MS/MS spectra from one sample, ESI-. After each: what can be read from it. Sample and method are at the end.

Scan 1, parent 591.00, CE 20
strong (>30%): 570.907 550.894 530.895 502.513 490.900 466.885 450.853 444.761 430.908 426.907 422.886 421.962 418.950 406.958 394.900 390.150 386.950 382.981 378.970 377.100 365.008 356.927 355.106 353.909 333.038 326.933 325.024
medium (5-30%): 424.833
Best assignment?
Likely inorganic or metal-containing ion. It comes off at 1.6 min.

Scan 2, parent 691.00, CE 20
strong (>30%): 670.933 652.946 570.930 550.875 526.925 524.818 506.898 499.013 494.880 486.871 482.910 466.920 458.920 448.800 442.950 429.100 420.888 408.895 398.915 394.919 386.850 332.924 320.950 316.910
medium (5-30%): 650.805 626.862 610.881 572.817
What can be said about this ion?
Likely inorganic or metal-containing ion. It comes off at 1.7 min.

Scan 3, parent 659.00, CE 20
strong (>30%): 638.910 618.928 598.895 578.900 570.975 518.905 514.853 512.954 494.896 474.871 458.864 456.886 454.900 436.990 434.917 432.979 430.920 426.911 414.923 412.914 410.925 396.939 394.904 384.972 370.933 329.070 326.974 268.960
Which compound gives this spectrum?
Likely inorganic or metal-containing ion. It comes off at 1.8 min.

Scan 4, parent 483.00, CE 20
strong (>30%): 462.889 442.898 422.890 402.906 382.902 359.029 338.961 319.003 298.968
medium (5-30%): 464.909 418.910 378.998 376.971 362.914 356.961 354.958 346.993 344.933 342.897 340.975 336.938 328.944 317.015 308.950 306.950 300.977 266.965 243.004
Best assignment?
Likely inorganic or metal-containing ion. It comes off at 1.9 min.

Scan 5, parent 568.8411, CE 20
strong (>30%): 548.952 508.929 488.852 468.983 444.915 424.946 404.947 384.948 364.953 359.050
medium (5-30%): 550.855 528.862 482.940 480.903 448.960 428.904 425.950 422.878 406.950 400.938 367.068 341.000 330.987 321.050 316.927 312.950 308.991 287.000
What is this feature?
Likely inorganic or metal-containing ion. It comes off at 2.0 min.

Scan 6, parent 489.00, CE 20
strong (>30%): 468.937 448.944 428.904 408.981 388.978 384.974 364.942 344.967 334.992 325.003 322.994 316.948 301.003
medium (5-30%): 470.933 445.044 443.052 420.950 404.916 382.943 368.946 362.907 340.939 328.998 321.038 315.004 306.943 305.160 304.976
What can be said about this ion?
Likely inorganic or metal-containing ion. It comes off at 2.1 min.

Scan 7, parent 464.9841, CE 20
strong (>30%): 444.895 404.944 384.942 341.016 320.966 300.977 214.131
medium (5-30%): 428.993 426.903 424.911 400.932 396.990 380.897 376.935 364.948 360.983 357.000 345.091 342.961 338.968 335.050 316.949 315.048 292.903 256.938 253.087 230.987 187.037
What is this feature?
Likely inorganic or metal-containing ion. It comes off at 2.1 min.

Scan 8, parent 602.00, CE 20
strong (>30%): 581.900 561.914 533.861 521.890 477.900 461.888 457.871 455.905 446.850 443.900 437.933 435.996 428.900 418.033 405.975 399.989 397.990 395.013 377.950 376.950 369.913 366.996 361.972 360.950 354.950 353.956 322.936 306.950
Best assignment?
Likely inorganic or metal-containing ion. It comes off at 2.2 min.

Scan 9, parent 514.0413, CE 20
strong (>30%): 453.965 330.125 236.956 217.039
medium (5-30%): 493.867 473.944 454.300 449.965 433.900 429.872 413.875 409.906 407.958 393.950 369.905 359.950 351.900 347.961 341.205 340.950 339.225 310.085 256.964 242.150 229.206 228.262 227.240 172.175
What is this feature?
Likely inorganic or metal-containing ion. It comes off at 2.4 min.

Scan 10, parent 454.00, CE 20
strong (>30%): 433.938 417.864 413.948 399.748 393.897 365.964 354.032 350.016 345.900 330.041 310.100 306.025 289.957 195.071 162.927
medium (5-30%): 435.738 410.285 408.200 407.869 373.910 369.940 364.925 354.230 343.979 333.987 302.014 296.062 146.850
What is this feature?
Likely inorganic or metal-containing ion. It comes off at 2.4 min.

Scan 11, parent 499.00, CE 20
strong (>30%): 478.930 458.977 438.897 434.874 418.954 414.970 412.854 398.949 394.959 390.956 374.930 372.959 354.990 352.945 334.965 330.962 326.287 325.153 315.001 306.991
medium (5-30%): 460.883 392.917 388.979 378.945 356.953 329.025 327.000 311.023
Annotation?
Likely inorganic or metal-containing ion. It comes off at 2.5 min.

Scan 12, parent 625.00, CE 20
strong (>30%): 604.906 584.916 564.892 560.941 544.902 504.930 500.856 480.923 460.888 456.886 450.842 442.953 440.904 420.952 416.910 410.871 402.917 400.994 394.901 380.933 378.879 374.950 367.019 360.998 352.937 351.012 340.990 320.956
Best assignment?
Likely inorganic or metal-containing ion. It comes off at 2.6 min.

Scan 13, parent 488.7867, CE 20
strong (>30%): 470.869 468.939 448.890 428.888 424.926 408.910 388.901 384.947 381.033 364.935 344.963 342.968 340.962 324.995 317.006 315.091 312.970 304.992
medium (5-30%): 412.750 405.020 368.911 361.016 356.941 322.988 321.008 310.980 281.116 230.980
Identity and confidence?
Likely inorganic or metal-containing ion. It comes off at 2.6 min.

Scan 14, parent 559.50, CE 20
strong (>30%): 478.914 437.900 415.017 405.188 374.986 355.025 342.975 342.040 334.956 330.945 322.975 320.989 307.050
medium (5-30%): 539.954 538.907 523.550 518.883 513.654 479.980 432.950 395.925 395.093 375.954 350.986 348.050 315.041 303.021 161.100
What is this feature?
Likely inorganic or metal-containing ion. It comes off at 2.7 min.

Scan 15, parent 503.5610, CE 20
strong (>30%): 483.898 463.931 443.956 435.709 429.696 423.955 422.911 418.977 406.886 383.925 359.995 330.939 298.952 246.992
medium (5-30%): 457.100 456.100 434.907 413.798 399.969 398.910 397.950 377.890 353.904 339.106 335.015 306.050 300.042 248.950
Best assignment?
Likely inorganic or metal-containing ion. It comes off at 2.7 min.

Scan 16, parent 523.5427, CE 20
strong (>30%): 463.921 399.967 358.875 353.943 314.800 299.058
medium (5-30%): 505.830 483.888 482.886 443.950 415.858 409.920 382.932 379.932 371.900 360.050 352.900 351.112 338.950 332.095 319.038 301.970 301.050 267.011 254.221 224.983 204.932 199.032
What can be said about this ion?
Likely inorganic or metal-containing ion. It comes off at 2.9 min.

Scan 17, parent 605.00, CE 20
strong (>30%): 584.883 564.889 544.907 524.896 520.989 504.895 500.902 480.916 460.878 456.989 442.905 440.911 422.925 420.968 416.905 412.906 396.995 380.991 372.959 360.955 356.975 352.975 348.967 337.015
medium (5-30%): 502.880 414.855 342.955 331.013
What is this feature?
Likely inorganic or metal-containing ion. It comes off at 2.9 min.

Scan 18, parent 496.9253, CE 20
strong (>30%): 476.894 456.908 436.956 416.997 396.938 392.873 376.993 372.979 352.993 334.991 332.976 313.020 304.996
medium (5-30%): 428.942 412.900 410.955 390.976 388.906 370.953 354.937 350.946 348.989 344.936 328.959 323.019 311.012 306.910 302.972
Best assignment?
Likely inorganic or metal-containing ion. It comes off at 3.0 min.

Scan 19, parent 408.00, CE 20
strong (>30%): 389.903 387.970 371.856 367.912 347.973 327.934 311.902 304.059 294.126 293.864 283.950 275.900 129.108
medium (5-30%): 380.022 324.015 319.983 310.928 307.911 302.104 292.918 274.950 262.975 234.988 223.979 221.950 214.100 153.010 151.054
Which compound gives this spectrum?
Likely inorganic or metal-containing ion. It comes off at 3.1 min.

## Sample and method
Source: Mus musculus
MS platform: ABI Sciex 5500 QTrap
Sample metadata: time: embryonic day 18.5; genotype: wild type; material: embryonic eye lens; method: precursor scan 283, negative mode, C18; sample source: Eye lens tissue; chromatography: Reversed phase; Thermo Accucore C18 (100 x 4.6mm, 2um)
Dataset: Deficiency in glutathione peroxidase 4 (GPX4) results in abnormal lens development and newborn cataract
Accession: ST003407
